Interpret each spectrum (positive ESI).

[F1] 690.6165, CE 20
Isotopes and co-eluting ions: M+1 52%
(109.103,9)
(123.120,10)
(147.119,17)
(173.136,14)
(189.165,9)
(203.186,13)
(241.195,9) "C18H25+"
(255.221,9)
(297.247,9)
(297.263,17)
(314.295,14) "C23H38+•"
(395.368,100) "C29H47+"
(396.377,45) "C29H48+•"
(397.375,10)
Annotation: Ion C47H80NO2+, likely [M+NH4]+ of C47H76O2; structure open. Class: Steroids and steroid derivatives. (p = 0.94). Retention time: 8.6 min.
Structure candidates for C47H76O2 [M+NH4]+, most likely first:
CCC=CCC=CCC=CCCCCCCCCC(=O)OC1CCC2(C)C(=CCC3C2CCC2(C)C(C(C)C=CC(C)C(C)C)CCC32)C1, p=0.30
CCC=CCC=CCC=CCC=CCCCCCC(=O)OC1CCC2(C)C(=CCC3C2CCC2(C)C(C(C)CCC(C)C(C)C)CCC32)C1, p=0.19
SE 29:2/18:3, CCC=CCC=CCC=CCCCCCCCC(=O)OC1CCC2(C)C(=CCC3C2CCC2(C)C(C(C)C=CC(CC)C(C)C)CCC32)C1, p=0.05
CCCCCC=CCC=CCC=CCCCCC(=O)OC1CCC2(C)C(=CCC3C2CCC2(C)C(C(C)C=CC(CC)C(C)C)CCC32)C1, p=0.03
other, p=0.43

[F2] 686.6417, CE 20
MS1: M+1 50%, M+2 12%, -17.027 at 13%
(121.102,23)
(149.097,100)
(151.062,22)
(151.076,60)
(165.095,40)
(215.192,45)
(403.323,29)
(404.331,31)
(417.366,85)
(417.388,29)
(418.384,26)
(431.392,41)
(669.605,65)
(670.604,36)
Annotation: Ion formula C45H84NO3+; adduct and structure open. This scan alone may not settle the call. Retention time: 8.6 min.

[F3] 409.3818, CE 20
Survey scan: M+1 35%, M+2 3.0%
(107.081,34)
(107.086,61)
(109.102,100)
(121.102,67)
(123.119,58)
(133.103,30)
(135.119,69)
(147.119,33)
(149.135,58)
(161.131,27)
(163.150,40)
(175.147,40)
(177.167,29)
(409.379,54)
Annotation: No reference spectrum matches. No confident formula. Fragments with one fitting formula: 121.102 C9H13+, 107.086 C8H11+. Retention time: 8.6 min.

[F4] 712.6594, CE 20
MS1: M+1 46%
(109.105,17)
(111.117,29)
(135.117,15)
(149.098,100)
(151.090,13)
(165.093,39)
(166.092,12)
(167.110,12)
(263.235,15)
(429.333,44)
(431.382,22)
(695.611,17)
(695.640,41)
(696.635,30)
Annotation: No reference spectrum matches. No confident formula. Fragments with one fitting formula: 135.117 C10H15+, 111.117 C8H15+. Retention time: 8.6 min.

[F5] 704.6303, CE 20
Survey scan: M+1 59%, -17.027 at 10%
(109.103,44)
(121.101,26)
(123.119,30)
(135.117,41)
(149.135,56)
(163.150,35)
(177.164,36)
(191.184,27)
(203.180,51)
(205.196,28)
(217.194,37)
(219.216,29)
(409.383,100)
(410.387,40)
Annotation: Ion formula C48H82NO2+; adduct and structure open. This scan alone may not settle the call. Retention time: 8.6 min.

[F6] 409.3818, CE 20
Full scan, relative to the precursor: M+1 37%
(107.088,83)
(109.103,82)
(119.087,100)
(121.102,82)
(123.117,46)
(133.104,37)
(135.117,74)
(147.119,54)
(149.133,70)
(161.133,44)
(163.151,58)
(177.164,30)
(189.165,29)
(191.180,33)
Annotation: Ion formula C30H49+; adduct and structure open. Possibly formed in the source. Retention time: 8.6 min.

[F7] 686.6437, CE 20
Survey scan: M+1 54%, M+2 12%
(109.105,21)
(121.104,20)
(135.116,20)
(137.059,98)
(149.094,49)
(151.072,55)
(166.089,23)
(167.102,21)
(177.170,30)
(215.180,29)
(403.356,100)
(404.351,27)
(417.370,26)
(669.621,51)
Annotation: Ion formula C45H84NO3+; adduct and structure open. This scan alone may not settle the call. Retention time: 8.6 min.

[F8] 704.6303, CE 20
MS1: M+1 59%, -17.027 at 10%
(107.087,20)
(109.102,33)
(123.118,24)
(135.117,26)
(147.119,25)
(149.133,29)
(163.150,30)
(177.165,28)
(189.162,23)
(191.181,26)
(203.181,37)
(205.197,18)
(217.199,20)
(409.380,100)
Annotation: Ion formula C48H82NO2+; adduct and structure open. This scan alone may not settle the call. Retention time: 8.6 min.

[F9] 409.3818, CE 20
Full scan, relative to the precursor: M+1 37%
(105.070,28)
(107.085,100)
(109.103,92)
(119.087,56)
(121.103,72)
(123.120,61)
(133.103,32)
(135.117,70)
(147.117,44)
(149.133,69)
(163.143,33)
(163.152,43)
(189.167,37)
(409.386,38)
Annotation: Ion formula C30H49+; adduct and structure open. Possibly formed in the source. Some main peaks are unassigned, so the spectrum may be mixed. Retention time: 8.7 min.

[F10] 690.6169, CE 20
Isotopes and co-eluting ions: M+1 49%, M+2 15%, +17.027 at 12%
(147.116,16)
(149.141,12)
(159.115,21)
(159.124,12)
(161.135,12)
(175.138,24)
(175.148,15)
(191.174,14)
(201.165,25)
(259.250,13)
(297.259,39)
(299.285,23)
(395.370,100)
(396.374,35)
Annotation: Ion formula C47H80NO2+; adduct and structure open. This scan alone may not settle the call. Retention time: 8.7 min.

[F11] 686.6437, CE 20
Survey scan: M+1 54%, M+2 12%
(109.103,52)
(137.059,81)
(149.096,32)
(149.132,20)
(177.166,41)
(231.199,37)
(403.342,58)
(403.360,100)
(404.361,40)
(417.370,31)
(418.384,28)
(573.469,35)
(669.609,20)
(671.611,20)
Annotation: Ion formula C45H84NO3+; adduct and structure open. This scan alone may not settle the call. Retention time: 8.7 min.

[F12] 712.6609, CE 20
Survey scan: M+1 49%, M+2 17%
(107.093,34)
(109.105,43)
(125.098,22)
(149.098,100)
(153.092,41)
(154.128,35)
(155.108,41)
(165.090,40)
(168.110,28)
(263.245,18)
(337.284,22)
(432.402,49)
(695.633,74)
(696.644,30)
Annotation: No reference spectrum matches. No confident formula. Fragments with one fitting formula: 153.092 C9H13O2+. Retention time: 8.7 min.

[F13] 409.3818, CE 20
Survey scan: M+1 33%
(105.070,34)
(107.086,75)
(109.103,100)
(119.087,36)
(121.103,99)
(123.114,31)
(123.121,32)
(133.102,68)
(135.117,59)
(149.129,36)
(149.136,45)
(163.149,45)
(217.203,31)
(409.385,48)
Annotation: Ion formula C30H49+; adduct and structure open. This scan alone may not settle the call. Some main peaks are unassigned, so the spectrum may be mixed. Retention time: 8.7 min.

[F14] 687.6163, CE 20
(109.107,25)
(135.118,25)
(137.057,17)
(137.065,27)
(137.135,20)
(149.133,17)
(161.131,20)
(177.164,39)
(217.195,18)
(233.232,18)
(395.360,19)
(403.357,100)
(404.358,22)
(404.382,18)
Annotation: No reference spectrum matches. No confident formula. Fragments with one fitting formula: 149.133 C11H17+. Retention time: 8.7 min.

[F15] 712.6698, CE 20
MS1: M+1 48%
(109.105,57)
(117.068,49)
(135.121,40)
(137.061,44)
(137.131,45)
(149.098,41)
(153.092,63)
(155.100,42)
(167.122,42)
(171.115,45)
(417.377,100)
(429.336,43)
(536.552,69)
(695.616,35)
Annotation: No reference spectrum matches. No confident formula. Fragments with one fitting formula: 153.092 C9H13O2+. Retention time: 8.7 min.

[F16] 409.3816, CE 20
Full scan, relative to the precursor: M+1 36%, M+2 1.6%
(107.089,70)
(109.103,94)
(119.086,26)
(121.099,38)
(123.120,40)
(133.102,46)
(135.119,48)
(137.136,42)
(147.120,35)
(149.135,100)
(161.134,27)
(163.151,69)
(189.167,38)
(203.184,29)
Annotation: Ion formula C30H49+; adduct and structure open. Possibly formed in the source. Some main peaks are unassigned, so the spectrum may be mixed. Retention time: 8.7 min.

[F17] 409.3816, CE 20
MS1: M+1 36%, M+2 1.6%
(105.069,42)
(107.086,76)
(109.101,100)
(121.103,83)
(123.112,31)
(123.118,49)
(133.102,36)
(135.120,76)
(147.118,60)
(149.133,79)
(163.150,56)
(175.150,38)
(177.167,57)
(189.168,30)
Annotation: Ion formula C30H49+; adduct and structure open. This scan alone may not settle the call. Some main peaks are unassigned, so the spectrum may be mixed. Retention time: 8.7 min.

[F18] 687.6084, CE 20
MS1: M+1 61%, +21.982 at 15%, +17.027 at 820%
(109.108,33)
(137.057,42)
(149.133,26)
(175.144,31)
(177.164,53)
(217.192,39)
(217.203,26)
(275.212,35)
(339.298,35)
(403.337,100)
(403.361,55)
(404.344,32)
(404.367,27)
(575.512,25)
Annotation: Tentative composition C48H79O2+. This ion alone may not settle the call. Some main peaks are unassigned, so the spectrum may be mixed. Retention time: 8.7 min.

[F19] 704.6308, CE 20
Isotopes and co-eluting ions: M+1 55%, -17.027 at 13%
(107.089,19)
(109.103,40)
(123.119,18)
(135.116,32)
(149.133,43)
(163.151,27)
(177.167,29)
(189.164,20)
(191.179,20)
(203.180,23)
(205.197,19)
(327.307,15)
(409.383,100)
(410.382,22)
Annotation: Ion formula C48H82NO2+; adduct and structure open. This scan alone may not settle the call. Retention time: 8.7 min.

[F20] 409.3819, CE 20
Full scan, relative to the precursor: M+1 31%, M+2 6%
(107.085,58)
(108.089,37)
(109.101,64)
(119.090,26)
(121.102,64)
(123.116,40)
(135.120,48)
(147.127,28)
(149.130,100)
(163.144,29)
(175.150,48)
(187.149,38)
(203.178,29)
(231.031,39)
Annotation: Ion formula C30H49+; adduct and structure open. This scan alone may not settle the call. Some main peaks are unassigned, so the spectrum may be mixed. Retention time: 8.7 min.

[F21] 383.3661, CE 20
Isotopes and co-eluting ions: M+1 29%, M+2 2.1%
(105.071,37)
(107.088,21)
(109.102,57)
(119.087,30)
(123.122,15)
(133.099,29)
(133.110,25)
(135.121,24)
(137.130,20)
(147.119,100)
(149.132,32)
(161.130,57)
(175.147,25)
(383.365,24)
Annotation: Tentative composition C28H47+. This scan alone may not settle the call. Some main peaks are unassigned, so the spectrum may be mixed. Retention time: 8.7 min.

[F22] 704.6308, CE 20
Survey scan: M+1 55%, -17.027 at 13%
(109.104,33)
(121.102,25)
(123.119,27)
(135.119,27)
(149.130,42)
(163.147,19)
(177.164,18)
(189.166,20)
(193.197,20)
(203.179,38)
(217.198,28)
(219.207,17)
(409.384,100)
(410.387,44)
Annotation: Tentative composition C48H82NO2+. This scan alone may not settle the call. Some main peaks are unassigned, so the spectrum may be mixed. Retention time: 8.8 min.

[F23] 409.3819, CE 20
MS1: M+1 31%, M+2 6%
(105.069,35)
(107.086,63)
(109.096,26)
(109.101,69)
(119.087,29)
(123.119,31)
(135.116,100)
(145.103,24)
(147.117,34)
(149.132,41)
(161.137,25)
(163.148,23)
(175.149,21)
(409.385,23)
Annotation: Ion formula C30H49+; adduct and structure open. This scan alone may not settle the call. Retention time: 8.8 min.

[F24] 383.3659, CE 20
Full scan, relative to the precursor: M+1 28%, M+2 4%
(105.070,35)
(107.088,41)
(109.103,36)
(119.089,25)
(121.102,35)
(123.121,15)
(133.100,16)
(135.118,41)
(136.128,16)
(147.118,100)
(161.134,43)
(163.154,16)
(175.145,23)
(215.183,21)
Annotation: Tentative composition C28H47+. This scan alone may not settle the call. Some main peaks are unassigned, so the spectrum may be mixed. Retention time: 8.8 min.

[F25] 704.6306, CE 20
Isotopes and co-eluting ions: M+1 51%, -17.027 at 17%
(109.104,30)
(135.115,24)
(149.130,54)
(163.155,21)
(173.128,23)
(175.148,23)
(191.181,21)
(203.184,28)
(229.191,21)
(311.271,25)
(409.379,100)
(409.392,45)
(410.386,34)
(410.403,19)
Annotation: Tentative composition C48H82NO2+. This scan alone may not settle the call. Some main peaks are unassigned, so the spectrum may be mixed. Retention time: 8.8 min.

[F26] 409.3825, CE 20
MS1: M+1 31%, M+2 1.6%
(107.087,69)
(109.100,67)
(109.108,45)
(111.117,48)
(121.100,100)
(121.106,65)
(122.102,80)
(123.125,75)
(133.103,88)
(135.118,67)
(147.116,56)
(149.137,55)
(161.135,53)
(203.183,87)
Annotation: Tentative composition C30H49+. Possibly formed in the source. Some main peaks are unassigned, so the spectrum may be mixed. Retention time: 8.8 min.

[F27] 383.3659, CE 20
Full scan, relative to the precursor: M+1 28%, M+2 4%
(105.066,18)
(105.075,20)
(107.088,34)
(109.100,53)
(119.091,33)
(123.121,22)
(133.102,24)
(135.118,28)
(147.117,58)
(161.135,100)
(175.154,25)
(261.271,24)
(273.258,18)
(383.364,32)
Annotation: Tentative composition C28H47+. This scan alone may not settle the call. Some main peaks are unassigned, so the spectrum may be mixed. Retention time: 8.8 min.

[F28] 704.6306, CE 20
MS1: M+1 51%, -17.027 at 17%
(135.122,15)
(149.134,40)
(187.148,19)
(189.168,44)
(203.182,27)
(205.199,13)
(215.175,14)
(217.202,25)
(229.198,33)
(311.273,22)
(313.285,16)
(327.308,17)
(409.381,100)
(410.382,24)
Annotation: Tentative composition C48H82NO2+. This scan alone may not settle the call. Retention time: 8.8 min.

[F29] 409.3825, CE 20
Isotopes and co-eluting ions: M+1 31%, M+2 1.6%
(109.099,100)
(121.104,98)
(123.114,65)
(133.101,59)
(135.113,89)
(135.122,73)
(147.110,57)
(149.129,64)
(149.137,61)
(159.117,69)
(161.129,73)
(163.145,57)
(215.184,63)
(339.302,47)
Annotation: Tentative composition C30H49+. Possibly formed in the source. Some main peaks are unassigned, so the spectrum may be mixed. Retention time: 8.8 min.

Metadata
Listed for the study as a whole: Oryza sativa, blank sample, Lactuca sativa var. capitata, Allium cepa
MS platform: Waters Xevo G2 Q-Tof
Run details: tissue: fruit; organism: Prunus mume
Project: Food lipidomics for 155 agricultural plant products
